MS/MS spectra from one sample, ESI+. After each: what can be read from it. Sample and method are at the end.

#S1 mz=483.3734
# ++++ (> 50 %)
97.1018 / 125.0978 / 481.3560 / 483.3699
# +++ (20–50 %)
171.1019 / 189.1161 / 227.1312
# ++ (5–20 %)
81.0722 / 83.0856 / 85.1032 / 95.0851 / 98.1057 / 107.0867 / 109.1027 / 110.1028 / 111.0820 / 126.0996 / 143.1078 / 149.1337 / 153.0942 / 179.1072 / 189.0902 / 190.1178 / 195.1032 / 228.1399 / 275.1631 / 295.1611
Low-mass fragments fit 149.1337 C11H17+, 109.1027 C8H13+, 107.0867 C8H11+, 97.1018 C7H13+, 85.1032 C6H13+, 83.0856 C6H11+. Elutes at 8.6 min.

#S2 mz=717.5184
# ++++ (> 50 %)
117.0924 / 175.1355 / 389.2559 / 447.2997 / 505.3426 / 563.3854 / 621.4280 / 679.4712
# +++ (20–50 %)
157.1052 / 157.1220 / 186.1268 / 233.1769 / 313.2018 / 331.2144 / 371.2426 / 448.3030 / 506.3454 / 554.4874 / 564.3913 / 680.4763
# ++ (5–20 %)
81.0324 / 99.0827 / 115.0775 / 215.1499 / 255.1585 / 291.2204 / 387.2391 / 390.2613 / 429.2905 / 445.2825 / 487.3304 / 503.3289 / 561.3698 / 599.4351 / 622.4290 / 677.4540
Low-mass fragments fit 115.0775 C6H11O2+, 99.0827 C6H11O+. Elutes at 9.1 min.

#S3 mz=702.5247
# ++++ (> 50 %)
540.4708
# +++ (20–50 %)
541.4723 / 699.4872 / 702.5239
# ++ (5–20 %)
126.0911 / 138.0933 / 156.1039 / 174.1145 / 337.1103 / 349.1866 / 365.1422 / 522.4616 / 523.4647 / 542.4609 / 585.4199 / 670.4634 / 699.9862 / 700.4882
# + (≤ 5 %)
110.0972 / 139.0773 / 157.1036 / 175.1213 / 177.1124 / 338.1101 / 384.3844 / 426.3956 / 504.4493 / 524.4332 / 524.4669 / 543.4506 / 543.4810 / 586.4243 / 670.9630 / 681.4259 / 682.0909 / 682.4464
Neutral losses: C6H10O5 to 540.4708, C6H12O6 to 522.4616. Elutes at 8.8 min.

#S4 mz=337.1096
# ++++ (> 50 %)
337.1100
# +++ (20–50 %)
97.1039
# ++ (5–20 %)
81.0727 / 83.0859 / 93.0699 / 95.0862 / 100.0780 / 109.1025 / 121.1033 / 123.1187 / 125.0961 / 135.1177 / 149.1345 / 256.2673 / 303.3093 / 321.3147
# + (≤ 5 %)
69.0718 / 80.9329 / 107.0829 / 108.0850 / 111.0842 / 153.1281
Low-mass fragments fit 149.1345 C11H17+, 123.1187 C9H15+, 121.1033 C9H13+, 109.1025 C8H13+, 83.0859 C6H11+, 69.0718 C5H9+. Elutes at 9.1 min.

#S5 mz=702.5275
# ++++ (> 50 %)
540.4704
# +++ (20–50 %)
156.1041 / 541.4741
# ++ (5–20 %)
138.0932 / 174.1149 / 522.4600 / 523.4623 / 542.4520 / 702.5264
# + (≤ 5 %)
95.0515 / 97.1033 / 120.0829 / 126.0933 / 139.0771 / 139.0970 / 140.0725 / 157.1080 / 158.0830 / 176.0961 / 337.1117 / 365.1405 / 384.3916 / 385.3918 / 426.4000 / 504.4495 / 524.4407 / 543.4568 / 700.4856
Neutral losses: C6H10O5 to 540.4704, C6H12O6 to 522.4600. Low-mass fragments fit 156.1041 C8H14NO2+. Elutes at 8.7 min.

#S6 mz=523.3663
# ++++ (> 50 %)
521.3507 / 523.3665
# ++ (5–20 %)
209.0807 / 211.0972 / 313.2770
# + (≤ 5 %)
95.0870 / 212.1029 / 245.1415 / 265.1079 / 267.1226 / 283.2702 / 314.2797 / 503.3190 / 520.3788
Ion formula probably C28H52NaO7+. Elutes at 8.5 min.

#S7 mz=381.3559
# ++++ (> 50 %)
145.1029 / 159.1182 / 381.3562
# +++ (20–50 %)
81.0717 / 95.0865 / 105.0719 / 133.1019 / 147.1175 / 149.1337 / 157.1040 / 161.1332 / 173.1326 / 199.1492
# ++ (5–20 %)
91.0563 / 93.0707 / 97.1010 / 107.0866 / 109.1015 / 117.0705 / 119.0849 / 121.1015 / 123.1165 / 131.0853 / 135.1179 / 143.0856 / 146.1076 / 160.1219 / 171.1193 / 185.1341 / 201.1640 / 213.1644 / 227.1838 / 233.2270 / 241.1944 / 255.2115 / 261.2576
Ion C28H45+, likely [M+H-2H2O]+ of C28H48O2; structure open. (p = 0.72). Elutes at 8.9 min.
Annotated peaks: 381.3562 = C28H45+ (precursor) | 261.2576 = C19H33+ | 255.2115 = C19H27+ | 241.1944 = C18H25+ | 233.2270 = C17H29+ | 213.1644 = C16H21+ | 201.1640 = C15H21+ | 199.1492 = C15H19+ | 185.1341 = C14H17+ | 173.1326 = C13H17+ | 171.1193 = C13H15+ | 161.1332 = C12H17+ | 159.1182 = C12H15+ | 149.1337 = C11H17+ | 147.1175 = C11H15+ | 145.1029 = C11H13+ | 143.0856 = C11H11+ | 135.1179 = C10H15+ | 133.1019 = C10H13+ | 131.0853 = C10H11+ | 123.1165 = C9H15+ | 121.1015 = C9H13+ | 119.0849 = C9H11+ | 117.0705 = C9H9+ | 109.1015 = C8H13+ | 107.0866 = C8H11+ | 105.0719 = C8H9+ | 97.1010 = C7H13+ | 95.0865 = C7H11+ | 93.0707 = C7H9+ | 91.0563 = C7H7+ | 81.0717 = C6H9+

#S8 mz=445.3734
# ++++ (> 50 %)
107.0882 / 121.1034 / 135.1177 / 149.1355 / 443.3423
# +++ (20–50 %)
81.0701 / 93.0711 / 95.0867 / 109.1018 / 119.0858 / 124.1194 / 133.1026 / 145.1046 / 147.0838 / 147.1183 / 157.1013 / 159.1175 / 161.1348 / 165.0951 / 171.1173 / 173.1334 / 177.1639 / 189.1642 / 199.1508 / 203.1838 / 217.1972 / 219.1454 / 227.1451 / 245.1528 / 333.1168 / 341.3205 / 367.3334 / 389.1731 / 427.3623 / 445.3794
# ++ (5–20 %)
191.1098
Neutral losses: H2O to 427.3623. Low-mass fragments fit 121.1034 C9H13+, 95.0867 C7H11+, 93.0711 C7H9+. Elutes at 8.6 min.

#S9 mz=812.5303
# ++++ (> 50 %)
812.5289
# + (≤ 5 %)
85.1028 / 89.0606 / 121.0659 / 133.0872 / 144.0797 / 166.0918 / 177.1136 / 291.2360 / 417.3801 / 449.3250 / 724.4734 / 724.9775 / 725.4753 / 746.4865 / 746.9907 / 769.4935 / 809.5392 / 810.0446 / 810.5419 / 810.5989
Low-mass fragments fit 89.0606 C4H9O2+, 85.1028 C6H13+. Elutes at 9.0 min.

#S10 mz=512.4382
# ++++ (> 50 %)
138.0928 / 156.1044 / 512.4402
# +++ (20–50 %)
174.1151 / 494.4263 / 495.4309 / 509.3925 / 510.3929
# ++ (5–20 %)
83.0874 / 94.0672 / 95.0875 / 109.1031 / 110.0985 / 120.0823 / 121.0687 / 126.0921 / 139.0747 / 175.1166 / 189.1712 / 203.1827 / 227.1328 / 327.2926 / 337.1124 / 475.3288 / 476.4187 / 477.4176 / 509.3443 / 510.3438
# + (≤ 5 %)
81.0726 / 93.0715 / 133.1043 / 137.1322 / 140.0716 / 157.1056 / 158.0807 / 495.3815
Neutral losses: H2O to 494.4263. Low-mass fragments fit 110.0985 C7H12N+, 109.1031 C8H13+, 95.0875 C7H11+, 94.0672 C6H8N+, 83.0874 C6H11+. Elutes at 8.8 min.

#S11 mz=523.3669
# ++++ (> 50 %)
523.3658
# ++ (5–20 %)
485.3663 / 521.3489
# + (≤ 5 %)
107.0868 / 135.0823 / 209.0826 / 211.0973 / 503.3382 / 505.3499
Ion formula probably C28H52NaO7+. A better scan would help confirm this. Elutes at 8.6 min.

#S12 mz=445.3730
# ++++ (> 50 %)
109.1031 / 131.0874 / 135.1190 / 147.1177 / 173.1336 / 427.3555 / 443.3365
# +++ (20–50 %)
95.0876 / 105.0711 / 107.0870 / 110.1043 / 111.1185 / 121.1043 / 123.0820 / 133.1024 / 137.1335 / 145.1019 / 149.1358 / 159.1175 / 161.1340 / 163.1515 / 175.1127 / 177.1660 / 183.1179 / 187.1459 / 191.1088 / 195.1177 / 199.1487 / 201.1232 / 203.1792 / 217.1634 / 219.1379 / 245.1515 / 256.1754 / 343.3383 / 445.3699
Ion formula probably C29H49O3+. The call may need more than this one scan. (p = 0.65). Elutes at 8.6 min.
Annotated peaks: 445.3699 = C29H49O3+ (precursor) | 427.3555 = C29H47O2+ | 343.3383 = C25H43+ | 245.1515 = C16H21O2+ | 219.1379 = C14H19O2+ | 203.1792 = C15H23+ | 199.1487 = C15H19+ | 195.1177 = C15H15+ | 191.1088 = C12H15O2+ | 183.1179 = C14H15+ | 177.1660 = C13H21+ | 175.1127 = C12H15O+ | 173.1336 = C13H17+ | 161.1340 = C12H17+ | 159.1175 = C12H15+ | 147.1177 = C11H15+ | 145.1019 = C11H13+ | 137.1335 = C10H17+ | 135.1190 = C10H15+ | 133.1024 = C10H13+ | 131.0874 = C10H11+ | 123.0820 = C8H11O+ | 111.1185 = C8H15+ | 109.1031 = C8H13+ | 107.0870 = C8H11+ | 105.0711 = C8H9+ | 95.0876 = C7H11+

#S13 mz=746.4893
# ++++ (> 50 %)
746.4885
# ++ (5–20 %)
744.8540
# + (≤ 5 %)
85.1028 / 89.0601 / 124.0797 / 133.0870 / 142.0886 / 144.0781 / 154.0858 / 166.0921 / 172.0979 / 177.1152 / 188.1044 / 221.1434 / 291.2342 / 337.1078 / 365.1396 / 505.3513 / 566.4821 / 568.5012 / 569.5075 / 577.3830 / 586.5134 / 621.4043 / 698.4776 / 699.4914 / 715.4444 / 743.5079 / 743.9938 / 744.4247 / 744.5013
Low-mass fragments fit 142.0886 C7H12NO2+, 89.0601 C4H9O2+, 85.1028 C6H13+. Elutes at 9.0 min.

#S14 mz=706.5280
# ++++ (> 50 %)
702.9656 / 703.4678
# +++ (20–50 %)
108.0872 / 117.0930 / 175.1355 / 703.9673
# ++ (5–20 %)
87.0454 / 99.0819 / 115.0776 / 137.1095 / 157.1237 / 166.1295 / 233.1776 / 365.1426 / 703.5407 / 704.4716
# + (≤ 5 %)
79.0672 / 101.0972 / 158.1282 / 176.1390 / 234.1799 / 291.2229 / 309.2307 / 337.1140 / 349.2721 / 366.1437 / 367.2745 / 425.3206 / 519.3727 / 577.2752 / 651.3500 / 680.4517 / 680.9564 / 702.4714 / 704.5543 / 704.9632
Low-mass fragments fit 137.1095 C8H13N2+, 117.0930 C6H13O2+, 115.0776 C6H11O2+, 87.0454 C4H7O2+. Elutes at 9.1 min.

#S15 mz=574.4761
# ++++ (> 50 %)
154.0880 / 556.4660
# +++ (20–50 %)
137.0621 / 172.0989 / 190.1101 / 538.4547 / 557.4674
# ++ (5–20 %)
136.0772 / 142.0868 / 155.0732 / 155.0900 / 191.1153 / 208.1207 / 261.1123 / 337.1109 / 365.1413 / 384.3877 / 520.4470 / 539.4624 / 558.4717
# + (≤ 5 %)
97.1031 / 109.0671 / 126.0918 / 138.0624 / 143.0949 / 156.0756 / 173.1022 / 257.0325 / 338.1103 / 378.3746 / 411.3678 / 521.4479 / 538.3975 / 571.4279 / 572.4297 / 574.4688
Neutral losses: H2O to 556.4660, 2 H2O to 538.4547, 3 H2O to 520.4470. Elutes at 8.8 min.

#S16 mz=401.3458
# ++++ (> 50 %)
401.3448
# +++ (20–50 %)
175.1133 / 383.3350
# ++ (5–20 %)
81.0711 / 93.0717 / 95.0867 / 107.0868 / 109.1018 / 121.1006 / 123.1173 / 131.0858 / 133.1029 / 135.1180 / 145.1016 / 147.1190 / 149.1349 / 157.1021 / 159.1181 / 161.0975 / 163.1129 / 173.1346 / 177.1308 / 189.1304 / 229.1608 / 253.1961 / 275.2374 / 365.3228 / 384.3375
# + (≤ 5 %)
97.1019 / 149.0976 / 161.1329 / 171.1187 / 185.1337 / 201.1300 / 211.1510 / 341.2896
Ion formula probably C27H45O2+. A better scan would help confirm this. (p = 0.70). Elutes at 8.9 min.
Possible structures for C27H44O2 [M+H]+ (probability): alfacalcidol, C=C1C(=CC=C2CCCC3(C)C2CCC3C(C)CCCC(C)C)CC(O)CC1O (0.06) | 7-Oxocholesterol, CC(C)CCCC(C)C1CCC2C3C(=O)C=C4CC(O)CCC4(C)C3CCC12C (0.04) | 3beta-hydroxy-5-cholesten-26-al, CC(C=O)CCCC(C)C1CCC2C3CC=C4CC(O)CCC4(C)C3CCC12C (0.04) | something else (0.86)
Annotated peaks: 401.3448 = C27H45O2+ (precursor) | 383.3350 = C27H43O+ | 365.3228 = C27H41+ | 275.2374 = C19H31O+ | 229.1608 = C16H21O+ | 211.1510 = C16H19+ | 201.1300 = C14H17O+ | 185.1337 = C14H17+ | 175.1133 = C12H15O+ | 173.1346 = C13H17+ | 171.1187 = C13H15+ | 163.1129 = C11H15O+ | 161.1329 = C12H17+ | 161.0975 = C11H13O+ | 159.1181 = C12H15+ | 157.1021 = C12H13+ | 149.0976 = C10H13O+ | 147.1190 = C11H15+ | 145.1016 = C11H13+ | 135.1180 = C10H15+ | 133.1029 = C10H13+ | 131.0858 = C10H11+ | 123.1173 = C9H15+ | 121.1006 = C9H13+ | 109.1018 = C8H13+ | 107.0868 = C8H11+ | 97.1019 = C7H13+ | 95.0867 = C7H11+ | 93.0717 = C7H9+ | 81.0711 = C6H9+

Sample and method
Instrument: maXis
Dose: low
Material: swab
Title: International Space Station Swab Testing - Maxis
Keywords: International Space Station, ISS, Swabs, Test
